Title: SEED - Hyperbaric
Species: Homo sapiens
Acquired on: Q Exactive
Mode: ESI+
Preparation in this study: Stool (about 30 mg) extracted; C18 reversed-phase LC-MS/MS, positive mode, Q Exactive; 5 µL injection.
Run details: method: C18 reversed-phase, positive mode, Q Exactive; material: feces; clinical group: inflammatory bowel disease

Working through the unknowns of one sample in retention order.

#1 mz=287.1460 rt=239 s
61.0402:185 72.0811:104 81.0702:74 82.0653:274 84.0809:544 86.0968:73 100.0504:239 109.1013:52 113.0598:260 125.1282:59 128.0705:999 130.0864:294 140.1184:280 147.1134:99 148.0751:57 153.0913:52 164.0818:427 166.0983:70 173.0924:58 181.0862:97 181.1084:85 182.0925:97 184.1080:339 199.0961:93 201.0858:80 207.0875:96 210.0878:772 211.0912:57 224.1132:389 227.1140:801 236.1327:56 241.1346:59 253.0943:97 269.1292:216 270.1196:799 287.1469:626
Tentative composition C10H19N6O4+.
Fragment ions: m/z 72.0811 C4H10N+; m/z 81.0702 C6H9+; m/z 82.0653 C5H8N+; m/z 84.0809 C5H10N+; m/z 86.0968 C5H12N+; m/z 100.0504 C3H6N3O+; m/z 113.0598 C6H9O2+; m/z 128.0705 C6H10NO2+; m/z 130.0864 C6H12NO2+; m/z 140.1184 C7H14N3+; m/z 147.1134 C6H15N2O2+; m/z 164.0818 C8H10N3O+; m/z 166.0983 C8H12N3O+; m/z 173.0924 C7H13N2O3+; m/z 181.1084 C8H13N4O+; m/z 182.0925 C8H12N3O2+; m/z 184.1080 C8H14N3O2+; m/z 207.0875 C9H11N4O2+ (CH8N2O2 lost); m/z 210.0878 C9H12N3O3+ (CH7N3O lost); m/z 227.1140 C9H15N4O3+ (CH4N2O lost); m/z 270.1196 C10H16N5O4+ (NH3 lost); m/z 287.1469 C10H19N6O4+ precursor

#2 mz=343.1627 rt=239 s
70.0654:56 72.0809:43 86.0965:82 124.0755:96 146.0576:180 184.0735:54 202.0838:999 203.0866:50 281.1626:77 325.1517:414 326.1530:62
Neutral losses: H2O to 325.1517. By mass alone: 124.0755 C7H10NO+, 86.0965 C5H12N+, 70.0654 C4H8N+. Ranked ion formulas (unconfirmed): C17H24N2NaO4+ (86% of fragment height).

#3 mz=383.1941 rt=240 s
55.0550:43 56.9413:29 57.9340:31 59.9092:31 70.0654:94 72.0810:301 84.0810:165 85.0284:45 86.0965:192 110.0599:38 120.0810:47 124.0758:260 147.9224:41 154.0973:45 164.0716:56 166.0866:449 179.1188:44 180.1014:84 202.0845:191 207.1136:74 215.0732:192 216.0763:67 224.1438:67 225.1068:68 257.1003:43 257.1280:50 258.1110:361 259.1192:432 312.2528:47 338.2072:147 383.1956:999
By mass alone: 154.0973 C7H12N3O+, 124.0758 C7H10NO+, 120.0810 C8H10N+, 110.0599 C6H8NO+, 86.0965 C5H12N+, 85.0284 C4H5O2+, 84.0810 C5H10N+, 72.0810 C4H10N+, 70.0654 C4H8N+. Often a marker: 86.0965 (leucine or isoleucine immonium), 84.0810 (lysine or pipecolate immonium), 70.0654 (proline immonium); isomers are possible.

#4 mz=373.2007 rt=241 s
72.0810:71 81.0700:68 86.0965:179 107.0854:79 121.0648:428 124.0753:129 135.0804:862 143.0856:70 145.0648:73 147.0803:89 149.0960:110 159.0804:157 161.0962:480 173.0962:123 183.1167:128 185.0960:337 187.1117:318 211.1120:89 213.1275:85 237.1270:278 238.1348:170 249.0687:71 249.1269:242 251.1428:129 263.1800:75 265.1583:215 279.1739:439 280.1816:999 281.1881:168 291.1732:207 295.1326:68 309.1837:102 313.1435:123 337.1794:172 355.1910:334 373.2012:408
Neutral losses: H2O to 355.1910, 2 H2O to 337.1794. By mass alone: 149.0960 C10H13O+, 143.0856 C11H11+, 135.0804 C9H11O+, 121.0648 C8H9O+, 107.0854 C8H11+, 86.0965 C5H12N+, 81.0700 C6H9+, 72.0810 C4H10N+. Often a marker: 86.0965 (leucine or isoleucine immonium); isomers are possible.

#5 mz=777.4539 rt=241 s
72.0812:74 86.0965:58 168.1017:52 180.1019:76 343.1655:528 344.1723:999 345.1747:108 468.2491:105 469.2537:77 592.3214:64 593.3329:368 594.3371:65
By mass alone: 86.0965 C5H12N+, 72.0812 C4H10N+.

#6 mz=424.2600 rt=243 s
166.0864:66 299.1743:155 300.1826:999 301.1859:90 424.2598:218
Ranked ion formulas (unconfirmed): C25H34N3O3+ (81% of fragment height).

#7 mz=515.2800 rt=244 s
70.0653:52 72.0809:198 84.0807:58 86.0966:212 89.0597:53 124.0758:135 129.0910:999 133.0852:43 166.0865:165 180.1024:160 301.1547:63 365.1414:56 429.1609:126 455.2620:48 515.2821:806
By mass alone: 129.0910 C7H13O2+, 124.0758 C7H10NO+, 89.0597 C4H9O2+, 86.0966 C5H12N+, 84.0807 C5H10N+, 72.0809 C4H10N+, 70.0653 C4H8N+. Often a marker: 86.0966 (leucine or isoleucine immonium); isomers are possible. Ranked ion formulas (unconfirmed): C21H43N2O12+ (80% of fragment height).

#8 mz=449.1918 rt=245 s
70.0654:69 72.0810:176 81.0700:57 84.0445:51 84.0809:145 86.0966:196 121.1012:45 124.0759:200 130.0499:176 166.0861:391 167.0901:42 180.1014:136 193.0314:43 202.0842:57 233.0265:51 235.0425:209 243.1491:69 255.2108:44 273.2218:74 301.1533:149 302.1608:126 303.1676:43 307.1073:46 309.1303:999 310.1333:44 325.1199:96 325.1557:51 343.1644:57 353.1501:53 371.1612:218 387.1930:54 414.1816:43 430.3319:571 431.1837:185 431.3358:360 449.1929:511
By mass alone: 130.0499 C5H8NO3+, 124.0759 C7H10NO+, 86.0966 C5H12N+, 84.0809 C5H10N+, 84.0445 C4H6NO+, 81.0700 C6H9+, 72.0810 C4H10N+, 70.0654 C4H8N+. Often a marker: 86.0966 (leucine or isoleucine immonium); isomers are possible.

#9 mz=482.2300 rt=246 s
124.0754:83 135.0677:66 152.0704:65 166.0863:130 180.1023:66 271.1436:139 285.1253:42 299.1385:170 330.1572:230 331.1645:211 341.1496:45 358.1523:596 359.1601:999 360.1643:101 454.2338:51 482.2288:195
Likely formula C26H31N3O6 ([M+H]+, ion C26H32N3O6+). Likely class: Tetrapyrroles and derivatives.
Fragment ions: m/z 124.0754 C7H10NO+; m/z 152.0704 C8H10NO2+; m/z 166.0863 C9H12NO2+; m/z 180.1023 C10H14NO2+; m/z 271.1436 C16H19N2O2+; m/z 299.1385 C17H19N2O3+; m/z 330.1572 C18H22N2O4+•; m/z 331.1645 C18H23N2O4+; m/z 341.1496 C19H21N2O4+; m/z 358.1523 C19H22N2O5+•; m/z 359.1601 C19H23N2O5+; m/z 454.2338 C25H32N3O5+ (CO lost); m/z 482.2288 C26H32N3O6+ precursor

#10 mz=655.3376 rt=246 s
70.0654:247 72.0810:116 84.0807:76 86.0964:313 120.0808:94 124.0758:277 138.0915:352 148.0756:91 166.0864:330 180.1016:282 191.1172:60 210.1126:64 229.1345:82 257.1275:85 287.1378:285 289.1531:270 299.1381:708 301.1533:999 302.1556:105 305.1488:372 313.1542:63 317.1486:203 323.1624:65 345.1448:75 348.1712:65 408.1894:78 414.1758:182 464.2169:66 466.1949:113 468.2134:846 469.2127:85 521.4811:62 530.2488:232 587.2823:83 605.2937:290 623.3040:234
By mass alone: 138.0915 C8H12NO+, 124.0758 C7H10NO+, 120.0808 C8H10N+, 86.0964 C5H12N+, 84.0807 C5H10N+, 72.0810 C4H10N+, 70.0654 C4H8N+. Often a marker: 86.0964 (leucine or isoleucine immonium), 70.0654 (proline immonium); isomers are possible.

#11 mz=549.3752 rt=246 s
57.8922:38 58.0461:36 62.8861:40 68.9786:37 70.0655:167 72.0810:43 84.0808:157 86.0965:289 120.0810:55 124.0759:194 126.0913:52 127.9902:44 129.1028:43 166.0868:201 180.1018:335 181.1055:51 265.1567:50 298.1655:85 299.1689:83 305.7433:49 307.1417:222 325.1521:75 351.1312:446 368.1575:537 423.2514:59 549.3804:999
By mass alone: 166.0868 C9H12NO2+, 129.1028 C6H13N2O+, 126.0913 C7H12NO+, 124.0759 C7H10NO+, 120.0810 C8H10N+, 86.0965 C5H12N+, 84.0808 C5H10N+, 72.0810 C4H10N+, 70.0655 C4H8N+. Often a marker: 86.0965 (leucine or isoleucine immonium), 84.0808 (lysine or pipecolate immonium), 70.0655 (proline immonium); isomers are possible.

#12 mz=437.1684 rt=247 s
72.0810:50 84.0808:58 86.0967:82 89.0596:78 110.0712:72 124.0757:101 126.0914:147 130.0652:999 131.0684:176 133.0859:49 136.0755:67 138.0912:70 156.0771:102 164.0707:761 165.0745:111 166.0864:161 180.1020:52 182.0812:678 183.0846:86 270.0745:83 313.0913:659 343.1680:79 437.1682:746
By mass alone: 138.0912 C8H12NO+, 130.0652 C9H8N+, 126.0914 C7H12NO+, 124.0757 C7H10NO+, 110.0712 C5H8N3+, 89.0596 C4H9O2+, 86.0967 C5H12N+, 84.0808 C5H10N+. Often a marker: 130.0652 (indole methylene); isomers are possible.

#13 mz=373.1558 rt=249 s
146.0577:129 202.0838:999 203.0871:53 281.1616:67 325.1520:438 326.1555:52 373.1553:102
Neutral losses: CH4S to 325.1520. Ranked ion formulas (unconfirmed): C18H26N2NaO3S+ (100% of fragment height).

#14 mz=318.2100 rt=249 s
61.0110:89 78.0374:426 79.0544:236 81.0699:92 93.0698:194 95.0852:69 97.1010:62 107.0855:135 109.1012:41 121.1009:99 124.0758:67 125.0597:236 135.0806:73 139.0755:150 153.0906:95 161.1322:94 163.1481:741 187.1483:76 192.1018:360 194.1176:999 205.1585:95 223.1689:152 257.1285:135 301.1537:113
By mass alone: 107.0855 C8H11+, 97.1010 C7H13+, 95.0852 C7H11+, 93.0698 C7H9+, 81.0699 C6H9+, 79.0544 C6H7+. Ranked ion formulas (unconfirmed): C16H32NO3S+ (74% of fragment height).

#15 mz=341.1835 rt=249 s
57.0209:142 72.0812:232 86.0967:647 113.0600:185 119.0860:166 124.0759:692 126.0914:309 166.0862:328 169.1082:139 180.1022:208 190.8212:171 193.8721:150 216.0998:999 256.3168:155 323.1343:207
By mass alone: 169.1082 C7H13N4O+, 126.0914 C7H12NO+, 124.0759 C7H10NO+, 119.0860 C9H11+, 113.0600 C6H9O2+, 86.0967 C5H12N+, 72.0812 C4H10N+. Often a marker: 86.0967 (leucine or isoleucine immonium); isomers are possible.

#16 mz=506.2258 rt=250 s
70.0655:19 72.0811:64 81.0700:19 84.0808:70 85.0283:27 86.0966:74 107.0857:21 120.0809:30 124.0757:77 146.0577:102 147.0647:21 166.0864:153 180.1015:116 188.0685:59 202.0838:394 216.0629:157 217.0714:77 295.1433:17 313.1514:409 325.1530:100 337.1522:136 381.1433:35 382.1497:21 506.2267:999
Likely formula C26H33N3O6 ([M+Na]+, ion C26H33N3NaO6+).
Fragment ions: m/z 70.0655 C4H8N+; m/z 72.0811 C4H10N+; m/z 81.0700 C6H9+; m/z 84.0808 C5H10N+; m/z 85.0283 C4H5O2+; m/z 86.0966 C5H12N+; m/z 107.0857 C8H11+; m/z 120.0809 C8H10N+; m/z 124.0757 C7H10NO+; m/z 146.0577 C7H9NNaO+; m/z 147.0647 C6H11O4+; m/z 166.0864 C9H12NO2+; m/z 180.1015 C10H14NO2+; m/z 188.0685 C9H11NNaO2+; m/z 202.0838 C10H13NNaO2+; m/z 216.0629 C10H11NNaO3+; m/z 217.0714 C9H13O6+; m/z 295.1433 C18H19N2O2+; m/z 313.1514 C16H22N2NaO3+; m/z 325.1530 C17H22N2NaO3+; m/z 337.1522 C18H22N2NaO3+; m/z 506.2267 C26H33N3NaO6+ precursor
